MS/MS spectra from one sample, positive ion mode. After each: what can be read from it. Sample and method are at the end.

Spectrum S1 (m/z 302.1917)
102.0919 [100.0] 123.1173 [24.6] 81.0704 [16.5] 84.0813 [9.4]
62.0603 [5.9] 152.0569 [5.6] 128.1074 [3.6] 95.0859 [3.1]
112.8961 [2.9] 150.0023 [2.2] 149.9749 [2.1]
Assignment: Formula: undetermined. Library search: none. Elutes at 3.9 min. CE 35.

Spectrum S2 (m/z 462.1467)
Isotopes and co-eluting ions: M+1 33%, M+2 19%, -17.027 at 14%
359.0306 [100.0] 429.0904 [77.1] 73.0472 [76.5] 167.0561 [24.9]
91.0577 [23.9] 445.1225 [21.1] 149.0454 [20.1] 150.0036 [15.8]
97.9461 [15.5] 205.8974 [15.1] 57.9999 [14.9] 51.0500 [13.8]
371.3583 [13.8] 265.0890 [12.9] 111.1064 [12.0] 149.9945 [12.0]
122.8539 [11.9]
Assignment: Reads as siloxane background ion. Elutes at 4.8 min. CE 35.

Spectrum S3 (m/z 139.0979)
81.0452 [100.0] [C4H5N2+] 69.0338 [36.5] 139.0984 [36.4] [C6H11N4+ precursor] 122.0717 [21.1] [C6H8N3+]
93.0451 [14.4] [C5H5N2+] 94.9301 [14.1] 75.9297 [10.7] 56.0864 [9.4]
92.8831 [9.4]
Assignment: Composition C6H11N4+; not identified further. A better scan would help confirm this. The spectrum may be mixed. Elutes at 6.0 min. CE 35.

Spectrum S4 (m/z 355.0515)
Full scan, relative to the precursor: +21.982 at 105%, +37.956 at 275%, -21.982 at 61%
207.9990 [100.0] [C10H7ClNS+] 156.0770 [8.1] 62.0043 [7.0]
Assignment: Ion C15H16ClN2O4S+, likely [M+H]+ of C15H15ClN2O4S; structure open. Elutes at 6.1 min. CE 35.

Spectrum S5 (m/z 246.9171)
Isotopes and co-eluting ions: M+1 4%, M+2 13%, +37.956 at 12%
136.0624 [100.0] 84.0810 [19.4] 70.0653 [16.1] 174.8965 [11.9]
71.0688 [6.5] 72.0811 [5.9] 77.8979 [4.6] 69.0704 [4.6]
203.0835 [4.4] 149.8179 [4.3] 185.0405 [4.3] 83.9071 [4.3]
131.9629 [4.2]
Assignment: Formula: undetermined. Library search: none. Elutes at 6.2 min. CE 35.

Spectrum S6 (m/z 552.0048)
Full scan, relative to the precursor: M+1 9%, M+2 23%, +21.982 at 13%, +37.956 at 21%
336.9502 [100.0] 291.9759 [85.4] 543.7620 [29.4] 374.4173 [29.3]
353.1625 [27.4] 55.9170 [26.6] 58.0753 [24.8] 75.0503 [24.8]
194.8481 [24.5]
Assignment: Reads as inorganic or metal-containing ion. Elutes at 6.5 min. CE 35.

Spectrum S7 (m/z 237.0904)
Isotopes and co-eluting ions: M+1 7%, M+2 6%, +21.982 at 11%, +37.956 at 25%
56.0498 [100.0] [C3H6N+] 102.0551 [25.5] [C4H8NO2+] 136.0430 [19.7] [C4H10NO2S+] 149.9986 [18.0]
149.9736 [16.1] 182.1982 [14.8] 160.9016 [13.3] 102.9678 [12.9]
129.0453 [12.7] [C8H5N2+] 213.1208 [12.4] 114.8756 [12.2] 159.1622 [12.1]
Assignment: Ion C8H17N2O4S+, likely [M+H]+ of C8H16N2O4S; structure open. A better scan would help confirm this. Elutes at 6.9 min. CE 35.
Candidates for C8H16N2O4S [M+H]+, with the chance of each: 0.42 homolanthionine, NC(CCSCCC(N)C(=O)O)C(=O)O; 0.58 not listed

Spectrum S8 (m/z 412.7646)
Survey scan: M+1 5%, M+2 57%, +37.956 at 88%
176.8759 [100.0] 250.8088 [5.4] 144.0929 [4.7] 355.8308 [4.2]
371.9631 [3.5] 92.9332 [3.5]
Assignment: Reads as inorganic or metal-containing ion. Elutes at 7.2 min. CE 35.

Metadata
Source: Vibrio cholerae
MS platform: Thermo Fusion Orbitrap
Sample metadata: strain: N16961 background; material: bacterial cells; method: hilic pos
Data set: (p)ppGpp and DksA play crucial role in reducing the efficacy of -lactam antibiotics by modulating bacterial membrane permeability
